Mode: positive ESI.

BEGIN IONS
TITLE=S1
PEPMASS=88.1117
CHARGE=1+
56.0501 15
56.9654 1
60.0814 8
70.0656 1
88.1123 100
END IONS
Likely formula C5H13N ([M+H]+, ion C5H14N+).

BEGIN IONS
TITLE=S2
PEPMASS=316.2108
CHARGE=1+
62.0606 6 C2H8NO+
81.0701 6 C6H9+
84.0811 3 C5H10N+
85.0651 2
91.9197 2
99.0443 4 C5H7O2+
102.0916 66 C5H12NO+
115.0392 5 C5H7O3+
123.1171 14 C9H15+
128.1073 2
159.0658 6 C7H11O4+
176.0922 12 C7H14NO4+
190.7974 3
198.1552 2
216.1237 34 C10H18NO4+
218.1416 2
247.0593 2
316.2129 100 C16H30NO5+ precursor
END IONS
[M+H]+ of C16H29NO5; best candidate, uncertain: COC(=O)CCC(=O)OCCN1C(C)(C)CC(O)CC1(C)C. Class: Fatty Acyls.
Chance of each structure for C16H29NO5 [M+H]+: 0.61 COC(=O)CCC(=O)OCCN1C(C)(C)CC(O)CC1(C)C | 0.07 C=C(CC(=O)OC)OOCCN1C(C)(C)CC(O)CC1(C)C | 0.05 COC(=O)CCC(=O)OCCN1C(C)(C)CCC(O)C1(C)C | 0.27 none of these

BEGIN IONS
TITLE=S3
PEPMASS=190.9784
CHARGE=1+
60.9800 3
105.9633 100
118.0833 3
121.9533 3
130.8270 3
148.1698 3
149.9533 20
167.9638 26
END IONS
Reads as inorganic or metal-containing ion.

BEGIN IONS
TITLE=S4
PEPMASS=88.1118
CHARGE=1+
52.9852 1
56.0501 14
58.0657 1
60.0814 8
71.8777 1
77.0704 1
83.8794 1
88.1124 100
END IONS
Likely formula C5H13N ([M+H]+, ion C5H14N+).

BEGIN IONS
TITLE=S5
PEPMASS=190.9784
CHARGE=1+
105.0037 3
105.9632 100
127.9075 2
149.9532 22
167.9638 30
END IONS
Reads as inorganic or metal-containing ion.

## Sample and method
MS platform: Q Exactive
Preparation in this study: Chemical standards injected at 5 µL on a Q Exactive with an Xcalibur method; positive ionization mode.
This injection: material: chemical standard; run type: standard; method: positive mode, Q Exactive
Project: Chemical Standard to GNPS Library - GNPS00002 DO NOT USE
Keywords: GNPS, Chemical Standards
